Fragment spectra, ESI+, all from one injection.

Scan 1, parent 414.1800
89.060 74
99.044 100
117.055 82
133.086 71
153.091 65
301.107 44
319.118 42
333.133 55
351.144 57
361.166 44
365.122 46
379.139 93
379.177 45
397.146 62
Likely metal adduct ion. This scan alone may not settle the call. Confidence 0.73. RT 5.4 min.

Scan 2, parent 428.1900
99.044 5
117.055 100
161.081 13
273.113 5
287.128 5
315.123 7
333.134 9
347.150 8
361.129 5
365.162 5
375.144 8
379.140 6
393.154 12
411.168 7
Ion C20H30NO9+, likely [M+NH4]+ of C20H26O9; structure open. Confidence 0.89. RT 5.5 min.

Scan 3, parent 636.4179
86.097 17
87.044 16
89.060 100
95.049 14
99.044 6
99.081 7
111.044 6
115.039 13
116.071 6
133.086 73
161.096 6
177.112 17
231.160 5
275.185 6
Ion C28H62NO14+, likely [M+NH4]+ of C28H58O14; structure open. This scan alone may not settle the call. Confidence 0.83. RT 5.6 min.
Chance of each structure for C28H58O14 [M+NH4]+: CCOCCOCCOCCOCCOCCOCCOCCOCCOCCOCCOCCOCCOCCO, p=16%; OCCOCCOCCOCCOCCOCCOCCCCOCCOCCOCCOCCOCCOCCO (in silico), p=11%; something else, p=73%

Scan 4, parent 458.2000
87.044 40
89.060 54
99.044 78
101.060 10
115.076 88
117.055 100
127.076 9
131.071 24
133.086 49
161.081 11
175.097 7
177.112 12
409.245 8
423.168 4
Tentative formulas, best first: C25H32NO5S+ (85% of fragment height); C19H33NNaO10+ (88% of fragment height). Under C25H32NO5S+: assigned ions: 117.055 C5H9O3+, 115.076 C6H11O2+, 99.044 C5H7O2+, 87.044 C4H7O2+. RT 5.6 min.

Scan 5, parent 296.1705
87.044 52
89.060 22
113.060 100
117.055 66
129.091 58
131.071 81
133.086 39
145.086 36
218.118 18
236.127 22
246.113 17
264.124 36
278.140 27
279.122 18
Tentative composition C12H26NO7+. This spectrum alone may not be enough to confirm it. Confidence 0.64. RT 5.7 min.

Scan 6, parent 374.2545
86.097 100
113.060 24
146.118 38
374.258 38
Ion C19H36NO6+, likely [M+H]+ of C19H35NO6; structure open. This scan alone may not settle the call. Confidence 0.87. RT 5.7 min.

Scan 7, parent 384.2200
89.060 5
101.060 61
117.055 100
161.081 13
Tentative formulas, best first: C20H34NO4S+ (73% of fragment height). Low-mass fragments fit 161.081 C7H13O4+, 117.055 C5H9O3+, 101.060 C5H9O2+. RT 5.8 min.

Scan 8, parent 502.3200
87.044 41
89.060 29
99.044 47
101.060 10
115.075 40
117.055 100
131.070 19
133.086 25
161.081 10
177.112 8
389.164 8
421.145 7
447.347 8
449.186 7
Tentative formulas, best first: C26H48NO6S+ (67% of fragment height). Low-mass fragments fit 117.055 C5H9O3+, 99.044 C5H7O2+, 87.044 C4H7O2+. RT 5.8 min.

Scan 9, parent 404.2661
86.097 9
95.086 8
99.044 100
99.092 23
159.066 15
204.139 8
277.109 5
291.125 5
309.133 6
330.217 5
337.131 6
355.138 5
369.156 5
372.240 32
Tentative composition C21H34N5O3+. Confidence 0.80. RT 6.0 min.

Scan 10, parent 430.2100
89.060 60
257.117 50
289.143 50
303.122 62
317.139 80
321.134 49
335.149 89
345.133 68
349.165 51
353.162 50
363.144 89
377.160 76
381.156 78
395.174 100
Assigned ions: 363.144 C19H23O7+, 335.149 C18H23O6+, 317.139 C18H21O5+. Ion C20H32NO9+, likely [M+NH4]+ of C20H28O9; structure open. Confidence 1.00. RT 6.0 min.

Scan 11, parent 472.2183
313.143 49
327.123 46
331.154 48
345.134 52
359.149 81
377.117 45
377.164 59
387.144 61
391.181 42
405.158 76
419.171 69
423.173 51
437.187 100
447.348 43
The ion is C22H34NO10+. Confidence 0.99. RT 6.0 min.

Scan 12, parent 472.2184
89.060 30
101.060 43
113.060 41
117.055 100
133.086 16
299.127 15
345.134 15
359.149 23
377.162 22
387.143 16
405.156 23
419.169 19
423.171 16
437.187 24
Assigned ions: 117.055 C5H9O3+, 113.060 C6H9O2+, 101.060 C5H9O2+, 89.060 C4H9O2+. Ion C22H34NO10+, likely [M+NH4]+ of C22H30O10; structure open. Confidence 0.88. RT 6.2 min.

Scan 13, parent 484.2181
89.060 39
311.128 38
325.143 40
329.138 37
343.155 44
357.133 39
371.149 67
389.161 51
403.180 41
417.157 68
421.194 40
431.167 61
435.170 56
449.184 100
The ion is C23H34NO10+. Confidence 0.99. RT 6.2 min.

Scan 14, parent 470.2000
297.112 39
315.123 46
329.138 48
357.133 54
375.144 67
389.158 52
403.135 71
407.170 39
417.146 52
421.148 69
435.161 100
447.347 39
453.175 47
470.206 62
Tentative formulas, best first: C26H32NO5S+ (70% of fragment height). Neutral losses: NH3 to 453.175. RT 6.2 min.

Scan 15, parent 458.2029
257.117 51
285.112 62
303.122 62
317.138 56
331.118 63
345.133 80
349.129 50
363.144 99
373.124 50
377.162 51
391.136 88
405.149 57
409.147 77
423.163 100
Ion C21H32NO10+, likely [M+NH4]+ of C21H28O10; structure open. Confidence 0.96. RT 6.2 min.

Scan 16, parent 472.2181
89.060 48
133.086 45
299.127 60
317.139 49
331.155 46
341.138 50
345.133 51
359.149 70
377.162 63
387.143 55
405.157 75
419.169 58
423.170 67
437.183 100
Ion C22H34NO10+, likely [M+NH4]+ of C22H30O10; structure open. RT 6.3 min.

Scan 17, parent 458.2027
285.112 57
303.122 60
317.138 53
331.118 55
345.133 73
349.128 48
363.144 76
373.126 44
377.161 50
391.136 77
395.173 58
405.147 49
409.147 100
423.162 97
The ion is C21H32NO10+. This scan alone may not settle the call. RT 6.4 min.

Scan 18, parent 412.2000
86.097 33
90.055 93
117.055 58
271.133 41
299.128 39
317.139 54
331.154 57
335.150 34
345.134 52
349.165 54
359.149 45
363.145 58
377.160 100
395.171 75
Low-mass fragments fit 117.055 C5H9O3+, 90.055 C3H8NO2+, 86.097 C5H12N+. Often a marker: 86.097 (leucine or isoleucine immonium); isomers are possible. RT 6.4 min.

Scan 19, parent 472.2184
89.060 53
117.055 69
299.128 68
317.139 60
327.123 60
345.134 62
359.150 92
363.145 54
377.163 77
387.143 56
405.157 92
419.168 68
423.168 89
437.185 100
The ion is C22H34NO10+. Confidence 1.00. RT 6.4 min.

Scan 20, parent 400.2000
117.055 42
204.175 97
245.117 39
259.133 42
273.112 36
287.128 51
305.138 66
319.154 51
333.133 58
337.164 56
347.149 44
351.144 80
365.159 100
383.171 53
Low-mass fragments fit 117.055 C5H9O3+. RT 6.4 min.

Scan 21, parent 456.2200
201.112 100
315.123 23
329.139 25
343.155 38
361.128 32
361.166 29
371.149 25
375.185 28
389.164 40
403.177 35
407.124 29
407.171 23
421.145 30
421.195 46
Tentative composition C20H35NNaO9+. This ion alone may not settle the call. Confidence 0.55. RT 6.4 min.

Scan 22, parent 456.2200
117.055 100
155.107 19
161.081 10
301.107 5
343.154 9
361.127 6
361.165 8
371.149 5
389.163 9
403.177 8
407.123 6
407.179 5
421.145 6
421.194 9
Low-mass fragments fit 161.081 C7H13O4+, 155.107 C9H15O2+, 117.055 C5H9O3+. RT 6.6 min.

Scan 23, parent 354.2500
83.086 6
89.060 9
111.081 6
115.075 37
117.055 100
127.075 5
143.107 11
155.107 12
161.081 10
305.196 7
Ion C16H36NO7+, likely [M+NH4]+ of C16H32O7; structure open. Confidence 0.80. RT 6.6 min.

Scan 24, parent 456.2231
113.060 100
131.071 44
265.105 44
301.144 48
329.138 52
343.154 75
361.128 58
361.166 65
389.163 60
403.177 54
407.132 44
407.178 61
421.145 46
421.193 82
Ion C22H34NO9+, likely [M+NH4]+ of C22H30O9; structure open. This scan alone may not settle the call. Confidence 0.93. RT 6.7 min.

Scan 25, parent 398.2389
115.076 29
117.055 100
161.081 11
Fragments: 161.081 C7H13O4+, 117.055 C5H9O3+, 115.076 C6H11O2+. Tentatively C=COCCOCCOCCOCCOCCOCCOCC(=O)OC (C17H32O9, [M+NH4]+). Class: Carboxylic acids and derivatives. Confidence 0.51. RT 6.7 min.
Chance of each structure for C17H32O9 [M+NH4]+: C=COCCOCCOCCOCCOCCOCCOCC(=O)OC, p=51%; CCCC(=O)OCCOCCOCCOCCOCCOCC(=O)OC, p=5%; COC(=O)COCCOCCOCCOCCOCC(=O)OC(C)(C)C, p=4%; C=COCCOCCOCCOCCOCCOCCOCCC(=O)O, p=3%; something else, p=37%

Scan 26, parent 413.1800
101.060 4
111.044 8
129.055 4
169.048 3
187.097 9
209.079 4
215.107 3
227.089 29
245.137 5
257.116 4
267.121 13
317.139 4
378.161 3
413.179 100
Ion C18H30NaO9+, likely [M+Na]+ of C18H30O9; structure open. Confidence 0.89. RT 6.7 min.

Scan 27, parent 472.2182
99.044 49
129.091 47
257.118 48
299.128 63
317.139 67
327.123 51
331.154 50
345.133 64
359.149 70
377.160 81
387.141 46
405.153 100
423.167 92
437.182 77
Ion C22H34NO10+, likely [M+NH4]+ of C22H30O10; structure open. Confidence 0.94. RT 6.7 min.

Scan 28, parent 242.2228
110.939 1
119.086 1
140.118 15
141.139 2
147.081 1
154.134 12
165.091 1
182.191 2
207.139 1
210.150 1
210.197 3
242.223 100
Ion C13H28N3O+, likely [M+H]+ of C13H27N3O; structure open. Confidence 0.85. RT 6.8 min.

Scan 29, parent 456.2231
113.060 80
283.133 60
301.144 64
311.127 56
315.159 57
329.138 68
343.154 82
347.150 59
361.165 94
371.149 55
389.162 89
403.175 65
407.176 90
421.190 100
Peaks explained: 361.165 C20H25O6+, 343.154 C20H23O5+, 113.060 C6H9O2+. The ion is C22H34NO9+. Confidence 1.00. RT 7.0 min.

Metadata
Source given for the study: environmental samples
MS platform: Q Exactive
Setting: coral reef, Moorea
Material: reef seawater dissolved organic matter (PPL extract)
Extract: solid-phase extraction (PPL)
Project: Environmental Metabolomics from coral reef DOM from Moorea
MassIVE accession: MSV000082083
